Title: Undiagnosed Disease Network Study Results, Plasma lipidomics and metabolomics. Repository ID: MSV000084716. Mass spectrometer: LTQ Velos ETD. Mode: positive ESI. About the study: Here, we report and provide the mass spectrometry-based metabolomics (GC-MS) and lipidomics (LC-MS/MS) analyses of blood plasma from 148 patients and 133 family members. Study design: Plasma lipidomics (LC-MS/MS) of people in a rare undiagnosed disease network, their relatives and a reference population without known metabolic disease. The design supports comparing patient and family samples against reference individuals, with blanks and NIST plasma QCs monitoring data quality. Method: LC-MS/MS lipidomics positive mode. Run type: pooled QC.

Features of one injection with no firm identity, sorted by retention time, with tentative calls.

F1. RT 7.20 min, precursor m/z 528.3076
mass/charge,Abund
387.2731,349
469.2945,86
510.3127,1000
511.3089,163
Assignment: The ion is C27H47NO7P+. A better scan would help confirm this.

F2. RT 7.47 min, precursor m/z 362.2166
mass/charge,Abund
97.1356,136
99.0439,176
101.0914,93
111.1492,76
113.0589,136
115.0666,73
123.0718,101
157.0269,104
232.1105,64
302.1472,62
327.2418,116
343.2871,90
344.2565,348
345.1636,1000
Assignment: The ion is C17H32NO7+. A better scan would help confirm this.

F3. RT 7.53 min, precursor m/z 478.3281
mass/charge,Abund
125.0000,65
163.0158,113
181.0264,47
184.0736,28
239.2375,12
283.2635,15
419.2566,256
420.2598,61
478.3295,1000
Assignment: Probably LPC O-16:2, C24H48NO6P, as [M+H]+.
Peak formulas, by exact mass: 478.3295 C24H49NO6P+ (precursor); 419.2566 C21H40O6P+ (C3H9N lost); 283.2635 C18H35O2+; 239.2375 C16H31O+; 184.0736 C5H15NO4P+; 181.0264 C5H10O5P+; 163.0158 C5H8O4P+; 125.0000 C2H6O4P+

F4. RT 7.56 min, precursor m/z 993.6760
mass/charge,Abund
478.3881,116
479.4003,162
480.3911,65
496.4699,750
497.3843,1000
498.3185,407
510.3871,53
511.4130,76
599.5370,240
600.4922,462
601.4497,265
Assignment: Tentative composition C48H101N2O14P2+. What was isolated is the M+2 isotope of that ion.

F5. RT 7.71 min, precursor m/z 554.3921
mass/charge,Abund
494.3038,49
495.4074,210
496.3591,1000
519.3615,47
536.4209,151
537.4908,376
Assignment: Tentative composition C26H57N3O7P+. A better scan would help confirm this.

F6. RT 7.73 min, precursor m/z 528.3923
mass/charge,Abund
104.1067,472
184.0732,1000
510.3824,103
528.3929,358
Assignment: Precursor loses H2O to 510.3824. Small ions: 104.1067 C5H14NO+. No formula scored well. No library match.

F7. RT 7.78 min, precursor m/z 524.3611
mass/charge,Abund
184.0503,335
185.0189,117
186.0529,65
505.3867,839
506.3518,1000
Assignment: The ion is C26H53NO7P+. What was isolated is the M+2 isotope of that ion.

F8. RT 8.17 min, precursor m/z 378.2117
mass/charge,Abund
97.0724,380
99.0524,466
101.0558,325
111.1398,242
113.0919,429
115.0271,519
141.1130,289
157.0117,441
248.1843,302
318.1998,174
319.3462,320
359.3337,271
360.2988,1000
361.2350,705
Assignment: Small ions: 141.1130 C6H13N4+. No formula scored well. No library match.

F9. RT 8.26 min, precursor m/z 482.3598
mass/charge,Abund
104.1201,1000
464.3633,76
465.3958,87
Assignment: The ion is C24H53NO6P+. A better scan would help confirm this.

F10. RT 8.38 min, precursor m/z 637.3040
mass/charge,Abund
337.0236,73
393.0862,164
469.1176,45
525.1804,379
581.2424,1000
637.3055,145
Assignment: Precursor loses C4H8 to 581.2424. Formula candidates: C27H50NaO15+ (score 0.40, explains 100%). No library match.

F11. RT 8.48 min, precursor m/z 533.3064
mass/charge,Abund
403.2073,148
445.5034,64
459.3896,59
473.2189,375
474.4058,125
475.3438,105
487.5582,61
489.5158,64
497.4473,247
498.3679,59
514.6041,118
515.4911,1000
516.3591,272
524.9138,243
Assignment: Tentative composition C28H46NaO8+. A better scan would help confirm this.

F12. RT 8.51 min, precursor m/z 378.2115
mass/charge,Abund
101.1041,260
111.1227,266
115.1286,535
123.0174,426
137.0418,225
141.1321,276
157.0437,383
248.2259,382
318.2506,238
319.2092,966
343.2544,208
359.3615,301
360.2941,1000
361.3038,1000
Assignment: Tentative composition C17H32NO8+. A better scan would help confirm this.

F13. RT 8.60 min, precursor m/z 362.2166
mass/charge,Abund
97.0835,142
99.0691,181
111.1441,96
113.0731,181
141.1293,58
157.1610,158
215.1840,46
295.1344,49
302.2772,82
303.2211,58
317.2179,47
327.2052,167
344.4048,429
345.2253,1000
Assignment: The ion is C17H32NO7+. A better scan would help confirm this.

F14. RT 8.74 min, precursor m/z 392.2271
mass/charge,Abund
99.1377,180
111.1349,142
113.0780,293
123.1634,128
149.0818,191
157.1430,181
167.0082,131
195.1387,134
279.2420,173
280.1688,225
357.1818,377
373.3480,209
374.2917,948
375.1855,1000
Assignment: Tentative composition C18H34NO8+. A better scan would help confirm this.

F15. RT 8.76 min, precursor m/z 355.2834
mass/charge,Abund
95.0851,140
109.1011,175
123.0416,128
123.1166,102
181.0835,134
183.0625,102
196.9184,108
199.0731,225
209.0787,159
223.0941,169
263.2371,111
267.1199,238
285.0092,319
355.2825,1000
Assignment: The ion is C21H39O4+. A better scan would help confirm this.
